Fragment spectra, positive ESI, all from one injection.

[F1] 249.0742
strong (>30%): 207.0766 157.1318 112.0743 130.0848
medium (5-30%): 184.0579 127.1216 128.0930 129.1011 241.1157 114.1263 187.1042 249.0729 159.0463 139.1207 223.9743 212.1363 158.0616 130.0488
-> Small ions: 130.0488 C5H8NO3+. Elutes at 12.0 min. CE 17.

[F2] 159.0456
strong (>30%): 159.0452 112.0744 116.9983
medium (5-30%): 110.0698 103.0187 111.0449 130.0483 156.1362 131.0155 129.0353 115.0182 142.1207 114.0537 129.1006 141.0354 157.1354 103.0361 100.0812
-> Mass differences fit H2O to 141.0354, C2H4 to 131.0155, CH2O to 129.0353, C3H6 to 116.9983. Small ions: 110.0698 C5H8N3+. Elutes at 11.8 min. CE 10.

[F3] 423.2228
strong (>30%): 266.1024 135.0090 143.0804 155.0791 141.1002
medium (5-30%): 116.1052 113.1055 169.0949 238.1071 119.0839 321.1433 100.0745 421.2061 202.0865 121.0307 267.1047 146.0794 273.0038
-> Small ions: 146.0794 C6H12NO3+, 143.0804 C6H11N2O2+, 119.0839 C9H11+, 113.1055 C6H13N2+. Elutes at 12.4 min. CE 31.

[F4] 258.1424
strong (>30%): 112.0745 [C6H10NO+] 241.1148 129.1010 [C6H13N2O+] 130.0835 258.1417 [C11H20N3O4+ precursor]
medium (5-30%): 184.0581 [C8H10NO4+ loss of C3H10N2] 114.1262 [C7H16N+] 130.0485 [C5H8NO3+] 213.1209 [C10H17N2O3+ loss of CH3NO] 223.9738 116.0691 [C5H10NO2+] 135.0080 196.9622 229.0969 110.0942 202.0891 159.0447 113.0768
-> Ion formula probably C11H20N3O4+. This scan alone may not settle the call. Elutes at 11.7 min. CE 18.

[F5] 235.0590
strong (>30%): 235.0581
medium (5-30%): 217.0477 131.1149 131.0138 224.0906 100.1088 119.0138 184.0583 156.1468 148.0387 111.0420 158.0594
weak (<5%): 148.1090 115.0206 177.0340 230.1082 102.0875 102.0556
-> Mass differences fit H2O to 217.0477. Elutes at 12.1 min. CE 16.

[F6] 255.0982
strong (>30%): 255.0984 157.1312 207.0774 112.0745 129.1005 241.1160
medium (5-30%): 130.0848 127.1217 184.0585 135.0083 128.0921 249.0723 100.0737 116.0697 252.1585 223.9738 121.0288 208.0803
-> Small ions: 127.1217 C7H15N2+, 116.0697 C5H10NO2+. Elutes at 12.0 min. CE 18.

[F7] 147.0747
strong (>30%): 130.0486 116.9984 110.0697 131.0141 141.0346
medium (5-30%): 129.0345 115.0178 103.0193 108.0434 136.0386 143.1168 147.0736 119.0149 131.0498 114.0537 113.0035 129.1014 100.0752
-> Mass differences fit NH3 to 130.0486. Small ions: 130.0486 C5H8NO3+, 114.0537 C5H8NO2+, 110.0697 C5H8N3+, 100.0752 C5H10NO+. Elutes at 12.2 min. CE 9.3.

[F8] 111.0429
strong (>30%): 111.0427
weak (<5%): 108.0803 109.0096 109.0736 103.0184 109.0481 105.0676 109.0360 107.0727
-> No confident match or formula. Elutes at 11.6 min. CE 6.

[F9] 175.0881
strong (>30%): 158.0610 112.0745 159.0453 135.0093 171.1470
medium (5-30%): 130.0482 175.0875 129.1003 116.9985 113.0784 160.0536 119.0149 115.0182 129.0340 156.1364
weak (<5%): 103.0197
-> Mass differences fit NH3 to 158.0610. Elutes at 12.2 min. CE 12.

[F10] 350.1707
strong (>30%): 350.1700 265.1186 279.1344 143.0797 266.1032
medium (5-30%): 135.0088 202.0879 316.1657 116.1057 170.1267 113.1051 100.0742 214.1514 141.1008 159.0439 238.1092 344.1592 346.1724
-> Tentative formulas, best first: C14H28N3O5S+, score 0.15. Small ions: 170.1267 C8H16N3O+, 143.0797 C6H11N2O2+. Elutes at 11.6 min. CE 26.

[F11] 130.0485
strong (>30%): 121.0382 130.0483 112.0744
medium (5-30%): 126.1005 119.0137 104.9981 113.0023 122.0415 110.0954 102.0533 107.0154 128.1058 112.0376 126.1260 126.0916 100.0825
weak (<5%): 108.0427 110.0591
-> Ion formula probably C5H8NO3+. This scan alone may not settle the call. The spectrum may be mixed. Elutes at 12.3 min. CE 8.

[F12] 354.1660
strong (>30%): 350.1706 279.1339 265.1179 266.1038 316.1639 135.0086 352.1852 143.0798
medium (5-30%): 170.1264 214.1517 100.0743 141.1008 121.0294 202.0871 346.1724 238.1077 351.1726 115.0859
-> Mass differences fit C2H5NO2 to 279.1339. Small ions: 143.0798 C6H11N2O2+, 115.0859 C5H11N2O+. Elutes at 11.8 min. CE 26.

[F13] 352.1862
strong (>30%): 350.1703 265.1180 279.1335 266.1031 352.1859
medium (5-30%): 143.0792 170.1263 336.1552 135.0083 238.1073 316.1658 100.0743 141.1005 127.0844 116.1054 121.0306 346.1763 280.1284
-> Mass differences fit 2 H2O to 316.1658. Elutes at 11.9 min. CE 26.

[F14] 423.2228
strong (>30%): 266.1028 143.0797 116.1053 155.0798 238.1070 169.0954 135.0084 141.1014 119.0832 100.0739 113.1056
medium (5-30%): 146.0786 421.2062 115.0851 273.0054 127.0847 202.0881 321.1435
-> Small ions: 143.0797 C6H11N2O2+, 141.1014 C7H13N2O+, 115.0851 C5H11N2O+, 113.1056 C6H13N2+. Elutes at 11.9 min. CE 31.

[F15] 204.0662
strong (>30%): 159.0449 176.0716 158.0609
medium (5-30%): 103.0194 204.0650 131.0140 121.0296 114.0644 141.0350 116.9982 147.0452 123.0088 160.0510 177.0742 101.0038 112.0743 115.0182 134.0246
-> Mass differences fit CO to 176.0716, CH3NO to 159.0449, CH2O2 to 158.0609. Elutes at 12.2 min. CE 14.

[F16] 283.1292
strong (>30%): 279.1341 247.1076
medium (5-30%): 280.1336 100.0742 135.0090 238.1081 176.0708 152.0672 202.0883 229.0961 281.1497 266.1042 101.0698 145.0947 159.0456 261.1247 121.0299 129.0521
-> Likely metal adduct ion. Elutes at 12.0 min. CE 20.

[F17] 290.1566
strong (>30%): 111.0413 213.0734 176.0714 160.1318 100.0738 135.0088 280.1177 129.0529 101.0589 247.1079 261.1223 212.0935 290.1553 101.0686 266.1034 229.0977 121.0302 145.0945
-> Unassigned. Elutes at 11.6 min. CE 21.

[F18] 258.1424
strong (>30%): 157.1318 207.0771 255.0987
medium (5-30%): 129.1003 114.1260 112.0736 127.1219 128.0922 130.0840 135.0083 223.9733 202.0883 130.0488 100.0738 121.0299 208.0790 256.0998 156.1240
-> Ion formula probably C11H20N3O4+. This scan alone may not settle the call. Elutes at 12.1 min. CE 18.

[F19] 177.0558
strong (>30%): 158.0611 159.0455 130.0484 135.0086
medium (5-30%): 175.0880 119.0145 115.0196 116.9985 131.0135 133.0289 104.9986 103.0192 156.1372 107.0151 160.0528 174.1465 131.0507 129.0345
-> Reads as iron adduct ion (FeC6H17O2+). This scan alone may not settle the call. Elutes at 11.6 min. CE 11.7.

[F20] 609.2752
strong (>30%): 195.0628 [C10H11O4+] 174.0892 [C11H12NO+]
medium (5-30%): 143.0791 114.0890 266.1001 [C13H16NO5+] 169.0957 [C8H13N2O2+] 397.2091 [C23H29N2O4+] 365.1822 [C22H25N2O3+] 175.0933 236.1249 [C13H18NO3+] 155.0787 140.1151 196.0664 157.0928 192.1000 [C11H14NO2+] 139.0736 [C8H11O2+] 204.0989 238.1062 [C12H16NO4+]
-> [M+H]+ of C33H40N2O9; best candidate, uncertain: Reserpine, COC(=O)C1C2CC3c4[nH]c5cc(OC)ccc5c4CCN3CC2CC(OC(=O)c2cc(OC)c(OC)c(OC)c2)C1OC. Elutes at 11.7 min. CE 46.
Chance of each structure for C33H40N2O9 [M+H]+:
Reserpine, COC(=O)C1C2CC3c4[nH]c5cc(OC)ccc5c4CCN3CC2CC(OC(=O)c2cc(OC)c(OC)c(OC)c2)C1OC 0.61
Methoserpidine, COC(=O)C1C2CC3c4[nH]c5ccc(OC)cc5c4CCN3CC2CC(OC(=O)c2cc(OC)c(OC)c(OC)c2)C1OC 0.12
none of these 0.27

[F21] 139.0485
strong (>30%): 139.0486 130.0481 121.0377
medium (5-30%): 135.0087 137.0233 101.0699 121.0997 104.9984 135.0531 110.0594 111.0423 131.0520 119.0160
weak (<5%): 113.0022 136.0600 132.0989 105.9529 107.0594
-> Ion formula probably C6H7N2O2+. The call may need more than this one scan. Elutes at 11.9 min. CE 9.

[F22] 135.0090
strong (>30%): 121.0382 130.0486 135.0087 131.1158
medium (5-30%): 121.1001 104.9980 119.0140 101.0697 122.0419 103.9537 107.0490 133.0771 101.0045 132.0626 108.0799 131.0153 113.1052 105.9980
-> Mass differences fit CH2O to 104.9980. Elutes at 12.3 min. CE 8.

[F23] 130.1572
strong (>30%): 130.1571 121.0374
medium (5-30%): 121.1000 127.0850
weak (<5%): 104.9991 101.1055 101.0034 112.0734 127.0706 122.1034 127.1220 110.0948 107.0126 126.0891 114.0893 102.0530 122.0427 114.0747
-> Not annotated. The spectrum may be mixed. Elutes at 12.1 min. CE 8.

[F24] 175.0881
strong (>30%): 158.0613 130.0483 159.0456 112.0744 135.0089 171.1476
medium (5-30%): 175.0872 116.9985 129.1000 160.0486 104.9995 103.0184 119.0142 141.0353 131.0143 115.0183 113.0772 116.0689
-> Mass differences fit NH3 to 158.0613. Elutes at 11.6 min. CE 12.

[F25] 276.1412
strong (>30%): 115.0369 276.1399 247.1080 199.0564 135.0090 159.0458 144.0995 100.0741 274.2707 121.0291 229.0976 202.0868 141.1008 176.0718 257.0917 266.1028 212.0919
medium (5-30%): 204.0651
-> Mass differences fit C5H8O4 to 144.0995. Elutes at 12.3 min. CE 20.

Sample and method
Organism or sample type: Homo sapiens
Mass spectrometer: Agilent 6550 QTOF
Method: HILIC positive mode
Material: follicular fluid
Run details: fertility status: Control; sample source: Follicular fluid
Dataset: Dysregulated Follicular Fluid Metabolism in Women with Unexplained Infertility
